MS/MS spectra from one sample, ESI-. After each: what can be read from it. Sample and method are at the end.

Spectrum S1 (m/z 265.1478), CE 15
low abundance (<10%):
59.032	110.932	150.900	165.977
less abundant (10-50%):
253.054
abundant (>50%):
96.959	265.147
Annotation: Likely formula C12H26O4S ([M-H]-, ion C12H25O4S-). Likely class: Organic sulfuric acids and derivatives. tR 499 s.
Peaks:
  96.959: HO4S-
  265.147: C12H25O4S- precursor
Candidates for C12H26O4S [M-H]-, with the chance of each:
  Dodecyl sulfate, CCCCCCCCCCCCOS(=O)(=O)O 29%
  dodecan-4-yl hydrogen sulfate, CCCCCCCCC(CCC)OS(=O)(=O)O 4%
  dodecan-5-yl hydrogen sulfate, CCCCCCCC(CCCC)OS(=O)(=O)O 4%
  not listed 63%

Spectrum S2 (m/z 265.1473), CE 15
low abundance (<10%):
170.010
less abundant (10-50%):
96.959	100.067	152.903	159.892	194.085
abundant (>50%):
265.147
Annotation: Ion formula probably C12H25O4S-. tR 515 s.

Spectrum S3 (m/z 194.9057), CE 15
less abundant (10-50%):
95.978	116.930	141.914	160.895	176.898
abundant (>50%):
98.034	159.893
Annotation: Reads as inorganic or metal-containing ion. tR 508 s.

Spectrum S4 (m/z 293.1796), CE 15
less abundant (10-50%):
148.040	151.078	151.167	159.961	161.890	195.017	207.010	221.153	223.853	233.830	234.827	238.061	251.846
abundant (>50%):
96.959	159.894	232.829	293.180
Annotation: Ion formula probably C14H29O4S-. Some main peaks are unassigned, so the spectrum may be mixed. tR 488 s.

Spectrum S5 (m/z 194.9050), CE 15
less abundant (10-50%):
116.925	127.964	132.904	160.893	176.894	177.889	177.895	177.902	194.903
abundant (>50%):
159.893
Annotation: Reads as inorganic or metal-containing ion. This scan alone may not settle the call. The spectrum may be mixed. tR 516 s.

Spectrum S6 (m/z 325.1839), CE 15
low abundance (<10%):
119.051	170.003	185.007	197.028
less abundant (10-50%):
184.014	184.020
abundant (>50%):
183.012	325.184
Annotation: Likely formula C18H30O3S ([M-H]-, ion C18H29O3S-). Likely class: Benzene and substituted derivatives. This scan alone may not settle the call. tR 495 s.
Peaks:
  119.051: C8H7O-
  183.012: C8H7O3S-
  325.184: C18H29O3S- precursor
Candidates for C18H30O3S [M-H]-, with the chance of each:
  4-dodecan-2-ylbenzenesulfonic acid, CCCCCCCCCCC(C)c1ccc(S(=O)(=O)O)cc1 16%
  4-dodecan-3-ylbenzenesulfonic acid, CCCCCCCCCC(CC)c1ccc(S(=O)(=O)O)cc1 11%
  4-dodecan-4-ylbenzenesulfonic acid, CCCCCCCCC(CCC)c1ccc(S(=O)(=O)O)cc1 5%
  4-dodecan-5-ylbenzenesulfonic acid, CCCCCCCC(CCCC)c1ccc(S(=O)(=O)O)cc1 3%
  not listed 65%

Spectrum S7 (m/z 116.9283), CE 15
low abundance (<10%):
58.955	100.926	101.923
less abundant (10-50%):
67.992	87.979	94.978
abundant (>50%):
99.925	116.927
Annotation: Reads as inorganic or metal-containing ion. tR 511 s.

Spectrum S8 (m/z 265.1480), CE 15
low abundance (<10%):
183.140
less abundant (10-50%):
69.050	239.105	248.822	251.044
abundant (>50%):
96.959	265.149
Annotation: Ion formula probably C12H25O4S-. Likely class: Organic sulfuric acids and derivatives. tR 493 s.
Peaks:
  96.959: HO4S-
  183.140: C11H19O2- (CH6O2S lost)
  265.149: C12H25O4S- precursor
Candidates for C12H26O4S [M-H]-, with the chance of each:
  Dodecyl sulfate, CCCCCCCCCCCCOS(=O)(=O)O 26%
  not listed 74%

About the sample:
Instrument: Waters SYNAPT G2-S
